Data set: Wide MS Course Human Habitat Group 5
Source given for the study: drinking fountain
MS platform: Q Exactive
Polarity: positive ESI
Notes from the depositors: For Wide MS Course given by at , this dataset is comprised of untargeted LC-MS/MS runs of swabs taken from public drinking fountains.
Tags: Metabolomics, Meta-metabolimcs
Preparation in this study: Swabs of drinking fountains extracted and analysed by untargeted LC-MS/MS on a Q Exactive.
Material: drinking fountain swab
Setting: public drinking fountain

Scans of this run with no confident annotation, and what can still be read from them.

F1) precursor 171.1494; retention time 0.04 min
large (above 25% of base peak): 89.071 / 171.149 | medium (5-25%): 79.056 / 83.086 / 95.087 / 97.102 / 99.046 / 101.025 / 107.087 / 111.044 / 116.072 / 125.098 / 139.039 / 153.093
C9H19N2O+; most likely C9H18N2O as [M+H]+. No structure assigned. (p = 0.88).
Annotated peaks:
83.086 C6H11+ (loss of C3H8N2O)
89.071 C3H9N2O+ (loss of C6H10)
171.149 C9H19N2O+ (precursor)
Candidates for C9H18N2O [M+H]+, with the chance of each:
3-Cyclohexyl-1,1-dimethylurea, CN(C)C(=O)NC1CCCCC1 24%
1-Cyclohexyl-3-ethylurea, CCNC(=O)NC1CCCCC1 5%
none of these 71%

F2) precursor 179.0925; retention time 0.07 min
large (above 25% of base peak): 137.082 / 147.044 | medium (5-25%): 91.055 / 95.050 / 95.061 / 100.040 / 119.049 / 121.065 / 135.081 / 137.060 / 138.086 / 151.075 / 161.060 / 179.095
Best ion formula, uncertain: C8H11N4O+. A better scan would help confirm this. (p = 0.78).
Annotated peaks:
95.050 C6H7O+ (loss of C2H4N4)
95.061 C5H7N2+ (loss of C3H4N2O)
137.082 C6H9N4+ (loss of C2H2O)
179.095 C8H11N4O+ (precursor)

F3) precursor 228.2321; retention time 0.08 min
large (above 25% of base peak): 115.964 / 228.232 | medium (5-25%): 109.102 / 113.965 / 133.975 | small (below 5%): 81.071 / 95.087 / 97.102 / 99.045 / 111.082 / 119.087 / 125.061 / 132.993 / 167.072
The ion is C14H30NO+. A better scan would help confirm this.

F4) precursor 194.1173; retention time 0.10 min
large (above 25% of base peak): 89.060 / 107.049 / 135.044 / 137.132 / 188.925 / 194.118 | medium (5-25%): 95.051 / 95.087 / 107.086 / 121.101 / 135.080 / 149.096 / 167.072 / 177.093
The ion is C11H16NO2+.

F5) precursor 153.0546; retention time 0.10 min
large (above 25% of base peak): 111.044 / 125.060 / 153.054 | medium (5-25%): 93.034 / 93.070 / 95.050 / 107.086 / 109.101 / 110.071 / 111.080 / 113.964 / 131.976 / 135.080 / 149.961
Tentatively Vanillin, COc1cc(C=O)ccc1O or a related isomer (C8H8O3, [M+H]+). (p = 0.54).
Annotated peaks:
93.034 C6H5O+ (loss of C2H4O2)
95.050 C6H7O+ (loss of C2H2O2)
111.044 C6H7O2+ (loss of C2H2O)
125.060 C7H9O2+ (loss of CO)
153.054 C8H9O3+ (precursor)
Candidates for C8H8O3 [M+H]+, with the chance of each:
Vanillin, COc1cc(C=O)ccc1O 15%
Ortho-Vanillin, COc1cccc(C=O)c1O 4%
none of these 81%

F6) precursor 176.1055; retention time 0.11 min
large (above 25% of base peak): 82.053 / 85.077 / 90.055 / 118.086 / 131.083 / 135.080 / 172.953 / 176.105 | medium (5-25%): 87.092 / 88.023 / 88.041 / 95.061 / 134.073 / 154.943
Precursor loses CH3NO to 131.083. Small ions: 85.077 C4H9N2+.

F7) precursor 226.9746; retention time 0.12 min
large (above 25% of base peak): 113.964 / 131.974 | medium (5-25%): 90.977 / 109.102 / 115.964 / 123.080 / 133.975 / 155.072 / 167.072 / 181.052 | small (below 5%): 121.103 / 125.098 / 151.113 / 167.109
Reads as inorganic or metal-containing ion. A better scan would help confirm this. (p = 0.78)

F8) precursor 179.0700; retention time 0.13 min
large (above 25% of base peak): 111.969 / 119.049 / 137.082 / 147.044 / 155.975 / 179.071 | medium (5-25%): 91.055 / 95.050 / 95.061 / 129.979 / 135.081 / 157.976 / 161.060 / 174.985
C10H11O3+; most likely C10H10O3 as [M+H]+. No structure assigned.

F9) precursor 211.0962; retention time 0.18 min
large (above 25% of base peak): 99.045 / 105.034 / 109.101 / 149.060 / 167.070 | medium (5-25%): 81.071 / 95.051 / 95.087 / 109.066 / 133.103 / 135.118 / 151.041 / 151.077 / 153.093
The ion is C11H15O4+. A better scan would help confirm this. (p = 0.97).
Annotated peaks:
81.071 C6H9+ (loss of C5H6O4)
99.045 C5H7O2+ (loss of C6H8O2)
105.034 C7H5O+ (loss of C4H10O3)
109.101 C8H13+ (loss of C3H2O4)
149.060 C9H9O2+ (loss of C2H6O2)
167.070 C9H11O3+ (loss of C2H4O)

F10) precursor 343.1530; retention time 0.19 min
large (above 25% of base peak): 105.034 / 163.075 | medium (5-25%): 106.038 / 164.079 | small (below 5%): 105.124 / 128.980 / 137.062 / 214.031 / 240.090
Likely Di(propylene glycol) dibenzoate, CC(COCC(C)OC(=O)c1ccccc1)OC(=O)c1ccccc1 or a close isomer (C20H22O5, [M+H]+). Class: Benzene and substituted derivatives. (p = 0.84).
Annotated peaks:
105.034 C7H5O+
163.075 C10H11O2+ (loss of C10H12O3)
Candidates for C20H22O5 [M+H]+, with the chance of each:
Di(propylene glycol) dibenzoate, CC(COCC(C)OC(=O)c1ccccc1)OC(=O)c1ccccc1 31%
2-(2-benzoyloxypropoxy)propyl benzoate, CC(COC(=O)c1ccccc1)OCC(C)OC(=O)c1ccccc1 11%
3-(3-benzoyloxypropoxy)propyl benzoate, O=C(OCCCOCCCOC(=O)c1ccccc1)c1ccccc1 10%
2-(1-benzoyloxypropan-2-yloxy)propyl benzoate, CC(COC(=O)c1ccccc1)OC(C)COC(=O)c1ccccc1 9%
none of these 39%

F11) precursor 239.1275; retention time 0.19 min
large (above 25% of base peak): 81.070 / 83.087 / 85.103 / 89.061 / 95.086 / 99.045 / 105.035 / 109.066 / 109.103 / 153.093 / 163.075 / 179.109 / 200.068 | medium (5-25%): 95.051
The ion is C13H19O4+.

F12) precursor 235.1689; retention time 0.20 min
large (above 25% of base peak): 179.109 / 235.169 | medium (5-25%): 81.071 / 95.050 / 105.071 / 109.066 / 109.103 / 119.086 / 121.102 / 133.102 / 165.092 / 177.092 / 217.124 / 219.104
The ion is C15H23O2+.

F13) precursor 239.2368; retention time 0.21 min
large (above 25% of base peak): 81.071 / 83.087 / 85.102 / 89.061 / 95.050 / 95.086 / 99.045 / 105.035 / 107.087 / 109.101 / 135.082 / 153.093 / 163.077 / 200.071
Best ion formula, uncertain: C16H31O+.

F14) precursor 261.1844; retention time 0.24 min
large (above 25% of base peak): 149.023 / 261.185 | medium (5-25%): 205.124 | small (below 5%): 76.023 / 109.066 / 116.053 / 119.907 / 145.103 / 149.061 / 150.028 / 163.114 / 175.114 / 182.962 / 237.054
Best ion formula, uncertain: C17H25O2+. A better scan would help confirm this.

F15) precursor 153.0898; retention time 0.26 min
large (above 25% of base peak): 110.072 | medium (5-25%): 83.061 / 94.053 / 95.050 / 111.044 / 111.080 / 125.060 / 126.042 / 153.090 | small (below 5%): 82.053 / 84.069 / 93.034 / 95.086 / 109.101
C9H13O2+; most likely C9H12O2 as [M+H]+. No structure assigned.

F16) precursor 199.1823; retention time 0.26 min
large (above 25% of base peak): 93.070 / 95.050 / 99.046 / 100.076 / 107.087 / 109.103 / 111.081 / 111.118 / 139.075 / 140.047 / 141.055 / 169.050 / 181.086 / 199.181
Small ions: 111.081 C7H11O+, 100.076 C5H10NO+.

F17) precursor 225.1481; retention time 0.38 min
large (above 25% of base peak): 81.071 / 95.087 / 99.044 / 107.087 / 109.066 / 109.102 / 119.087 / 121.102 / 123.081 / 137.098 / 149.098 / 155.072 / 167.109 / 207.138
The ion is C13H21O3+. A better scan would help confirm this.

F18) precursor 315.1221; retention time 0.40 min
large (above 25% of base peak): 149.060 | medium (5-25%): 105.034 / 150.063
Likely Diethylene glycol dibenzoate, O=C(OCCOCCOC(=O)c1ccccc1)c1ccccc1 or a close isomer (C18H18O5, [M+H]+). (p = 0.89).
Annotated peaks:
105.034 C7H5O+
149.060 C9H9O2+ (loss of C9H10O3)
Candidates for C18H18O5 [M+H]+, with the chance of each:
Diethylene glycol dibenzoate, O=C(OCCOCCOC(=O)c1ccccc1)c1ccccc1 42%
none of these 58%

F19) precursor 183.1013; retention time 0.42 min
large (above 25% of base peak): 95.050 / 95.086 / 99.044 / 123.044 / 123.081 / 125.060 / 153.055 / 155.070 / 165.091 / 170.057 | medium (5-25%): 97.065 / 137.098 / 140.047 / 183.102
C10H15O3+; most likely C10H14O3 as [M+H]+. No structure assigned. (p = 0.85).
Annotated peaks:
95.050 C6H7O+ (loss of C4H8O2)
95.086 C7H11+ (loss of C3H4O3)
97.065 C6H9O+ (loss of C4H6O2)
99.044 C5H7O2+ (loss of C5H8O)
123.044 C7H7O2+ (loss of C3H8O)
125.060 C7H9O2+ (loss of C3H6O)
140.047 C7H8O3+•
153.055 C8H9O3+ (loss of C2H6)
155.070 C8H11O3+ (loss of C2H4)
165.091 C10H13O2+ (loss of H2O)
183.102 C10H15O3+ (precursor)

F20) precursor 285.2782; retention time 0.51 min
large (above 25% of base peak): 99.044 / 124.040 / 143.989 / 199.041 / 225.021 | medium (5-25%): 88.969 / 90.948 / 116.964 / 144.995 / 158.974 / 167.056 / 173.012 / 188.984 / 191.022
Unknown.

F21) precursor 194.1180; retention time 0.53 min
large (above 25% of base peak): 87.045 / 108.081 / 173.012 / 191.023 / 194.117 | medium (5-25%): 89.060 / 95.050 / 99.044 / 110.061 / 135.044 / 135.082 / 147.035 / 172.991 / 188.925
The ion is C11H16NO2+. A better scan would help confirm this.

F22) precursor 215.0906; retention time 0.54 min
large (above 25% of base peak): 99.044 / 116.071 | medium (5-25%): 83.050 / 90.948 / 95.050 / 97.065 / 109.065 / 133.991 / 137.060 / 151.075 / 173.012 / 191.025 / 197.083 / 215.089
Best ion formula, uncertain: C10H15O5+. Another ion of the same compound would help confirm this. (p = 0.84).
Annotated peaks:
83.050 C5H7O+ (loss of C5H8O4)
95.050 C6H7O+ (loss of C4H8O4)
97.065 C6H9O+ (loss of C4H6O4)
99.044 C5H7O2+ (loss of C5H8O3)
109.065 C7H9O+ (loss of C3H6O4)
137.060 C8H9O2+ (loss of C2H6O3)
151.075 C9H11O2+ (loss of CH2O2 + H2O)
215.089 C10H15O5+ (precursor)

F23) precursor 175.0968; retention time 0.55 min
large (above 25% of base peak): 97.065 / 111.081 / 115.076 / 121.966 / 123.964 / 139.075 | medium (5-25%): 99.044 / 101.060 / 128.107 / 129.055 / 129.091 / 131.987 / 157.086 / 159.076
C8H15O4+; most likely C8H14O4 as [M+H]+. No structure assigned. (p = 0.91).
Annotated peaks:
97.065 C6H9O+ (loss of C2H6O3)
99.044 C5H7O2+ (loss of C3H8O2)
101.060 C5H9O2+ (loss of C3H6O2)
111.081 C7H11O+ (loss of CH2O2 + H2O)
115.076 C6H11O2+ (loss of C2H4O2)
129.055 C6H9O3+ (loss of C2H6O)
129.091 C7H13O2+ (loss of CH2O2)
139.075 C8H11O2+ (loss of 2 H2O)
157.086 C8H13O3+ (loss of H2O)

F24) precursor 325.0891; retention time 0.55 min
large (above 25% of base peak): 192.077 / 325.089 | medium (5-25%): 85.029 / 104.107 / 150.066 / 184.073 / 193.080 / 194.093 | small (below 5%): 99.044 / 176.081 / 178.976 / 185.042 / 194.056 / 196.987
Best ion formula, uncertain: C13H18NaO8+. (p = 0.85).
Annotated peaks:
85.029 C4H5O2+
184.073 C9H12O4+•
325.089 C13H18NaO8+ (precursor)

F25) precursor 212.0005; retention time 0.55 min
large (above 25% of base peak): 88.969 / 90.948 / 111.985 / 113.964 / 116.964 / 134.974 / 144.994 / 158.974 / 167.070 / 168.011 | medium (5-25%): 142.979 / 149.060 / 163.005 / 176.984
Probably not a sample metabolite as such: iron adduct ion, FeC7H10NO3+. (p = 0.93)

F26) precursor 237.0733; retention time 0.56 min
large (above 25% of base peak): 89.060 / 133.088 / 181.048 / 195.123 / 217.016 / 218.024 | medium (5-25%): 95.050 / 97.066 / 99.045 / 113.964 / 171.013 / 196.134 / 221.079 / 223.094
Best ion formula, uncertain: C10H14NaO5+. Another ion of the same compound would help confirm this. Some main peaks are unassigned, so the spectrum may be mixed.

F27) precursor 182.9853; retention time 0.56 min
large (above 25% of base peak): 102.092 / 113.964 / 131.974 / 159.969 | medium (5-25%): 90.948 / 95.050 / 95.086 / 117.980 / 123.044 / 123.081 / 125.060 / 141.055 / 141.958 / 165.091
Probably not a sample metabolite as such: iron adduct ion, FeC5H7N2O2+. (p = 0.70)

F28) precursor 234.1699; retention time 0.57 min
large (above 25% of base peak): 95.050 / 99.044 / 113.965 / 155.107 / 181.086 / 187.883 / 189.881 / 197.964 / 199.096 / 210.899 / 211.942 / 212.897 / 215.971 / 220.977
Best ion formula, uncertain: C11H24NO4+. A better scan would help confirm this. Some main peaks are unassigned, so the spectrum may be mixed.

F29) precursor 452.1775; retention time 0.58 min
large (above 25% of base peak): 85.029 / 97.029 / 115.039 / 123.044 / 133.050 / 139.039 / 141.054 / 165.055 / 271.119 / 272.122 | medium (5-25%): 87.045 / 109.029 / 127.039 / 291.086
Tentatively COc1cc(OC2OC(COC3OCC(O)(CO)C3O)C(O)C(O)C2O)ccc1O or a related isomer (C18H26O12, [M+NH4]+). (p = 0.51).
Annotated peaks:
85.029 C4H5O2+
97.029 C5H5O2+
109.029 C6H5O2+
115.039 C5H7O3+
123.044 C7H7O2+
127.039 C6H7O3+
133.050 C5H9O4+
139.039 C7H7O3+
141.054 C7H9O3+
165.055 C9H9O3+
271.119 C13H19O6+ (loss of C5H11NO6)
291.086 C15H15O6+ (loss of C3H15NO6)
